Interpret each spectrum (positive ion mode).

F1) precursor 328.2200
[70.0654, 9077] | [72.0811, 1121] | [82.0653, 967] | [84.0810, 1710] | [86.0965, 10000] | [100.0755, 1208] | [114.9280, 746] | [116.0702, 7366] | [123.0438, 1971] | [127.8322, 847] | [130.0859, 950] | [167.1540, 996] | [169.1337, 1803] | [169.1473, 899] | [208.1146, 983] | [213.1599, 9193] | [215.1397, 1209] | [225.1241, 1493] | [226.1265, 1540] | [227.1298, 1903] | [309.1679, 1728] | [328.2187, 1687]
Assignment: Fragments with one fitting formula: 123.0438 C7H7O2+, 116.0702 C5H10NO2+, 100.0755 C5H10NO+, 86.0965 C5H12N+, 84.0810 C5H10N+, 82.0653 C5H8N+, 72.0811 C4H10N+, 70.0654 C4H8N+. It comes off at 2.4 min.

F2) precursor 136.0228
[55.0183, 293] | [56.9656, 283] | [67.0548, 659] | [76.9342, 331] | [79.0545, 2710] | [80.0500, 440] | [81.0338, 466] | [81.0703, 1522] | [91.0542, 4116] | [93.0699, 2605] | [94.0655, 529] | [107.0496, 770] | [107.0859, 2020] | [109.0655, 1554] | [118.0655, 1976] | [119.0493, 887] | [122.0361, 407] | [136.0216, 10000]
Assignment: No annotation. It comes off at 2.4 min.

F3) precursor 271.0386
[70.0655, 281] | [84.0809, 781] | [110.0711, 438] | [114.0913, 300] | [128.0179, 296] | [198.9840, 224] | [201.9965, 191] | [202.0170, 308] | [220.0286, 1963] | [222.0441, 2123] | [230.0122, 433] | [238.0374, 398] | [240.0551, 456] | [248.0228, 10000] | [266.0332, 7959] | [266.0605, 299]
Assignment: Likely metal adduct ion. It comes off at 2.4 min.

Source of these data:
Organism: Mus musculus
Instrument: Q Exactive
Study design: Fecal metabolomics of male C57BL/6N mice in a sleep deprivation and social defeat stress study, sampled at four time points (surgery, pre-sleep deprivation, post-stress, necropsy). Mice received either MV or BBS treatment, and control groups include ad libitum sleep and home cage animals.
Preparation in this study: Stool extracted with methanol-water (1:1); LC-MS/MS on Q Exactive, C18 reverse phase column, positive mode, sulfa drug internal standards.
Extract: methanol-water (1:1)
Latitude and longitude as deposited: 42.06 N, 87.67 W
Method: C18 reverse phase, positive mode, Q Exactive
Time: pre sleep deprivation
Sleep: ad libitum
Material: stool
Strain: C57BL/6N
Treatment: MV
Title: ONR Primary - Stool
Keywords: sleep, GNPS, ONR, Stool, Metabolomics
